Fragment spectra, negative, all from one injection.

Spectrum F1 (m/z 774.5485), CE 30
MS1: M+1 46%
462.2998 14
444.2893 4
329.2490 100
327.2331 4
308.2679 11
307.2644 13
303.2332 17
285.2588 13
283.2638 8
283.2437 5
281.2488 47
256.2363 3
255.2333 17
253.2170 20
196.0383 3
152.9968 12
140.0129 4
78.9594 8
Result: Formula: undetermined. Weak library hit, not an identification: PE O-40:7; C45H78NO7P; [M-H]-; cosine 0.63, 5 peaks. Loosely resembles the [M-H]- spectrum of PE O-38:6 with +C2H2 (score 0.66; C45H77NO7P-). RT = 19.6 min

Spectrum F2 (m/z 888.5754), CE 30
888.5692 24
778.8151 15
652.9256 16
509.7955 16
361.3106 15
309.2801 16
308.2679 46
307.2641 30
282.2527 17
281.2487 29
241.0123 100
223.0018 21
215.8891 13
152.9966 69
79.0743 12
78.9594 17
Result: Probably PE 44:8, C49H82NO8P, as [M+HCOO]-. RT = 19.7 min.
Peak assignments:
  888.5692 precursor
  361.3106 C24H41O2-
  309.2801 C20H37O2-
  307.2641 C20H35O2-
  281.2487 C18H33O2-
  241.0123 C6H10O8P-
  223.0018 C6H8O7P-
  152.9966 C3H6O5P-
  78.9594 O3P-

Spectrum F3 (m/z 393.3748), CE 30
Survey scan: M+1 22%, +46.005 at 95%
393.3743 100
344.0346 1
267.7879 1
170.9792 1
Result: Tentative composition C26H49O2-. Another ion of the same compound would help confirm this. RT = 19.8 min

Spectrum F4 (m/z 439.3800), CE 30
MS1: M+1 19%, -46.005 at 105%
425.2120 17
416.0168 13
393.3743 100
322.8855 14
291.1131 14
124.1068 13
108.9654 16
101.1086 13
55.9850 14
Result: The ion is C27H51O4-. RT = 19.8 min

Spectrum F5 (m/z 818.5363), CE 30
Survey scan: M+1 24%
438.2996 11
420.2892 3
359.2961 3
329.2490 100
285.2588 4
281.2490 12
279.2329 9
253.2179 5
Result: Probably PS O-40:7, C46H78NO9P, as [M-H]-. RT = 19.9 min.
Peak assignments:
  438.2996 C21H45NO6P-
  329.2490 C22H33O2-
  285.2588 C21H33-
  281.2490 C18H33O2-
  279.2329 C18H31O2-
  253.2179 C16H29O2-

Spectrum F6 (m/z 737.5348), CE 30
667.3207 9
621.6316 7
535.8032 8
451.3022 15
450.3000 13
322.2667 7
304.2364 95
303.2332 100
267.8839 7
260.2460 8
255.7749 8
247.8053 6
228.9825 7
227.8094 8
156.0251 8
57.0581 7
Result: Tentative composition C42H75NO7P-. RT = 20.1 min

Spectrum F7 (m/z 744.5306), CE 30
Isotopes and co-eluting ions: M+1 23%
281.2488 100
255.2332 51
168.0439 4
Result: Tentative formulas, best first: C39H75N3O8P- 0.16. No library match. RT = 20.1 min

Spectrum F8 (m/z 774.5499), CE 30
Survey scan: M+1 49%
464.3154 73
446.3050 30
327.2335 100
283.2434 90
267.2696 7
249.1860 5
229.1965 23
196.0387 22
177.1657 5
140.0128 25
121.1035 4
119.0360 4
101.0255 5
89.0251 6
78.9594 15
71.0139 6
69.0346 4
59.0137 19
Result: Fragments with one fitting formula: 89.0251 C3H5O3-, 71.0139 C3H3O2-, 59.0137 C2H3O2-. Formula: undetermined. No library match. RT = 20.8 min

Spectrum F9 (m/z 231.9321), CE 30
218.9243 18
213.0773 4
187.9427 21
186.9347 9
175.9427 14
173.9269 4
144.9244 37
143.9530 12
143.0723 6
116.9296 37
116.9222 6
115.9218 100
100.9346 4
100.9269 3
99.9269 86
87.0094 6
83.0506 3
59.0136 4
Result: Reads as inorganic or metal-containing ion. RT = 20.9 min

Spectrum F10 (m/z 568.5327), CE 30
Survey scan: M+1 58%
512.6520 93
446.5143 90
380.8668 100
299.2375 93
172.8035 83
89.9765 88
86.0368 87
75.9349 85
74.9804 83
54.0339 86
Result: Reads as inorganic or metal-containing ion. RT = 21.0 min

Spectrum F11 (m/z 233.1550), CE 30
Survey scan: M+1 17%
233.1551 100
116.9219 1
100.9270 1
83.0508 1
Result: The ion is C15H21O2-. RT = 21.3 min

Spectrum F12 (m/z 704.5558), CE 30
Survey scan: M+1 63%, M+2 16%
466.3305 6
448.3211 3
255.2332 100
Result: Ion C39H79NO7P-, likely [M-H]- of C39H80NO7P; structure open. RT = 21.3 min.
Peak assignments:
  466.3305 C23H49NO6P-
  255.2332 C16H31O2-

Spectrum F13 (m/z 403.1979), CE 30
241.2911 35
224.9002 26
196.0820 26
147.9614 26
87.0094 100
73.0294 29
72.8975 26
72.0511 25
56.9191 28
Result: Tentative composition C19H31O9-. Much of the strong signal is not assigned to this ion. RT = 21.4 min

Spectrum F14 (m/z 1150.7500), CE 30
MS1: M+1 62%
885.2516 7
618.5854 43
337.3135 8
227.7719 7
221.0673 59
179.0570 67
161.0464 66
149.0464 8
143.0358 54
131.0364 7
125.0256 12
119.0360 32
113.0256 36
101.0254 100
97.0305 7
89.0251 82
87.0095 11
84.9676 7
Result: Fragments with one fitting formula: 89.0251 C3H5O3-, 87.0095 C3H3O3-. Commonly read as 89.0251 (lactate), though other structures fit. Formula: undetermined. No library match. RT = 21.6 min

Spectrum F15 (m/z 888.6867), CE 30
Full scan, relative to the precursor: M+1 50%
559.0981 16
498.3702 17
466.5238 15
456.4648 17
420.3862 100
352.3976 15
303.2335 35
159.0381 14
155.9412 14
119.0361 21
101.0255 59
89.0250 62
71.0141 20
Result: Fragments with one fitting formula: 89.0250 C3H5O3-, 71.0141 C3H3O2-. Commonly read as 89.0250 (lactate), though other structures fit. Formula: undetermined. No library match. RT = 21.6 min

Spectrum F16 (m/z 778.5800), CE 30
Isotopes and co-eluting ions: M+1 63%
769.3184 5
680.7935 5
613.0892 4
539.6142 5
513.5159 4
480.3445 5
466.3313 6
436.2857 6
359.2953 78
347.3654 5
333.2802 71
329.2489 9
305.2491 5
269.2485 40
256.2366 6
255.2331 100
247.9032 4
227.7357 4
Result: Ion C45H81NO7P-, likely [M-H]- of C45H82NO7P; structure open. This scan alone may not settle the call. RT = 21.9 min.
Peak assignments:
  480.3445 C24H51NO6P-
  466.3313 C23H49NO6P-
  359.2953 C24H39O2-
  333.2802 C22H37O2-
  329.2489 C22H33O2-
  305.2491 C20H33O2-
  269.2485 C17H33O2-
  255.2331 C16H31O2-

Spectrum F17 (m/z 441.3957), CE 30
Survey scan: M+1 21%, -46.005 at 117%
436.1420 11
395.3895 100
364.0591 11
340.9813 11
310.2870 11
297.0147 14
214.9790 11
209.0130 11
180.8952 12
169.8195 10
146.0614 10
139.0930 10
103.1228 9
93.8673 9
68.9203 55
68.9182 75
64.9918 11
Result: The ion is C27H53O4-. Much of the strong signal is not assigned to this ion. RT = 21.9 min

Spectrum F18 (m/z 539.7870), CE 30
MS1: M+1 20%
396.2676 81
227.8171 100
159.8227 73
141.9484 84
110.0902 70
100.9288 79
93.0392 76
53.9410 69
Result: Reads as inorganic or metal-containing ion. RT = 21.9 min

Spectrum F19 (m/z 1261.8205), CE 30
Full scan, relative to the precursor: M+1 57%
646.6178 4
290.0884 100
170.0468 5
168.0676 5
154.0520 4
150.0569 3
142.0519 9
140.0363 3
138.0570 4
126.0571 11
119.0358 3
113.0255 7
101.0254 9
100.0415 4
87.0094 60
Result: Ion C65H117N2O21-, likely [M-H]- of C65H118N2O21; structure open. Likely class: Sphingolipids. RT = 22.1 min.
Peak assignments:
  290.0884 C11H16NO8-
  170.0468 C7H8NO4-
  168.0676 C8H10NO3-
  154.0520 C7H8NO3-
  142.0519 C6H8NO3-
  126.0571 C6H8NO2-
  113.0255 C5H5O3-
  101.0254 C4H5O3-
  87.0094 C3H3O3-
Candidates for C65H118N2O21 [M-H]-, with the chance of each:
  GM3 d18:1/24:1, CCCCCCCCC=CCCCCCCCCCCCCCC(=O)NC(COC1OC(CO)C(OC2OC(CO)C(O)C(OC3(C(=O)O)CC(O)C(NC(C)=O)C(C(O)C(O)CO)O3)C2O)C(O)C1O)C(O)C=CCCCCCCCCCCCCC 0.18
  GM3 d20:1/22:1, CCCCCCCCC=CCCCCCCCCCCCC(=O)NC(COC1OC(CO)C(OC2OC(CO)C(O)C(OC3(C(=O)O)CC(O)C(NC(C)=O)C(C(O)C(O)CO)O3)C2O)C(O)C1O)C(O)C=CCCCCCCCCCCCCCCC 0.12
  CCCCCCC=CCCCCCCCCCC(=O)NC(COC1OC(CO)C(OC2OC(CO)C(O)C(OC3(C(=O)O)CC(O)C(NC(C)=O)C(C(O)C(O)CO)O3)C2O)C(O)C1O)C(O)C=CCCCCCCCCCCCCCCCCCCC 0.04
  none of these 0.66

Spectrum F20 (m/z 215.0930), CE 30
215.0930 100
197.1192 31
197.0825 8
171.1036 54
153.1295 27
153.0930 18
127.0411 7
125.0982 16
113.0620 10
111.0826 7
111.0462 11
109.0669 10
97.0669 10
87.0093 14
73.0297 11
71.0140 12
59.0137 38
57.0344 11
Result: Tentative composition C10H15O5-. The spectrum may be mixed. RT = 22.1 min.
Peak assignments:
  215.0930 precursor
  197.0825 C10H13O4-
  171.1036 C9H15O3-
  153.0930 C9H13O2-
  127.0411 C6H7O3-
  125.0982 C8H13O-
  111.0826 C7H11O-
  111.0462 C6H7O2-
  109.0669 C7H9O-
  97.0669 C6H9O-
  87.0093 C3H3O3-
  73.0297 C3H5O2-
  71.0140 C3H3O2-
  59.0137 C2H3O2-
  57.0344 C3H5O-

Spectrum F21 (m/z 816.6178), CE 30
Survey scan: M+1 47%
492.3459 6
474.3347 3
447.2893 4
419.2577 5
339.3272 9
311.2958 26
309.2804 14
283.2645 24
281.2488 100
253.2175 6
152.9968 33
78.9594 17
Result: Tentative composition C45H87NO9P-. RT = 22.6 min.
Peak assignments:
  492.3459 C25H51NO6P-
  419.2577 C21H40O6P-
  339.3272 C22H43O2-
  311.2958 C20H39O2-
  309.2804 C20H37O2-
  283.2645 C18H35O2-
  281.2488 C18H33O2-
  253.2175 C16H29O2-
  152.9968 C3H6O5P-
  78.9594 O3P-

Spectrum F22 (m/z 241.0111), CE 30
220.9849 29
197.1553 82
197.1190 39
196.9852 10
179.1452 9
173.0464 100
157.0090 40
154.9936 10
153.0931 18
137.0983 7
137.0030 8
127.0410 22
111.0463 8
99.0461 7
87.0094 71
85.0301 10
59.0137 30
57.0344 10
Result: Fragments with one fitting formula: 87.0094 C3H3O3-, 85.0301 C4H5O2-, 59.0137 C2H3O2-, 57.0344 C3H5O-. Formula: undetermined. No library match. The spectrum may be mixed. RT = 22.9 min

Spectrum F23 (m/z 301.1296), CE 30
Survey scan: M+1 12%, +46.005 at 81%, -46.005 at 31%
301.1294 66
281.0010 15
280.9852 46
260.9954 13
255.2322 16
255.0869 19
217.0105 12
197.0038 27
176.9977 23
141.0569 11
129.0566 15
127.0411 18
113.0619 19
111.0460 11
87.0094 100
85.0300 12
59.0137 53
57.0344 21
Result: Tentative composition C14H21O7-. RT = 23.0 min.
Peak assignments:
  301.1294 precursor
  255.0869 C12H15O6-
  129.0566 C6H9O3-
  127.0411 C6H7O3-
  113.0619 C6H9O2-
  111.0460 C6H7O2-
  87.0094 C3H3O3-
  85.0300 C4H5O2-
  59.0137 C2H3O2-
  57.0344 C3H5O-

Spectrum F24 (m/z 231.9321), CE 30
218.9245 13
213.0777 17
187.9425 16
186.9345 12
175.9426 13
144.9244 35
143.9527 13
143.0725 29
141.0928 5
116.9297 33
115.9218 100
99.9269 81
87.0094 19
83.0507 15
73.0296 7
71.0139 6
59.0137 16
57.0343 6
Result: Reads as inorganic or metal-containing ion. RT = 23.1 min

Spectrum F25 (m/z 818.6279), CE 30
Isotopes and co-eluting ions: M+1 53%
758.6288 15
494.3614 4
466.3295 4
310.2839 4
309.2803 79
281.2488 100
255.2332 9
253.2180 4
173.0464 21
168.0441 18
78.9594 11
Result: Ion C45H89NO9P-, likely [M+HCOO]- of C44H88NO7P; structure open. Likely class: Glycerophospholipids. RT = 23.2 min.
Peak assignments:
  494.3614 C25H53NO6P-
  466.3295 C23H49NO6P-
  309.2803 C20H37O2-
  281.2488 C18H33O2-
  255.2332 C16H31O2-
  173.0464 C7H9O5-
  168.0441 C4H11NO4P-
  78.9594 O3P-

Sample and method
Source: Homo sapiens
Instrument: Thermo Q Exactive Orbitrap
Extract: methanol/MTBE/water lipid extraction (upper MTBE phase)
Material: pancreatic cancer cells
Strain: MiaPaCa-2
This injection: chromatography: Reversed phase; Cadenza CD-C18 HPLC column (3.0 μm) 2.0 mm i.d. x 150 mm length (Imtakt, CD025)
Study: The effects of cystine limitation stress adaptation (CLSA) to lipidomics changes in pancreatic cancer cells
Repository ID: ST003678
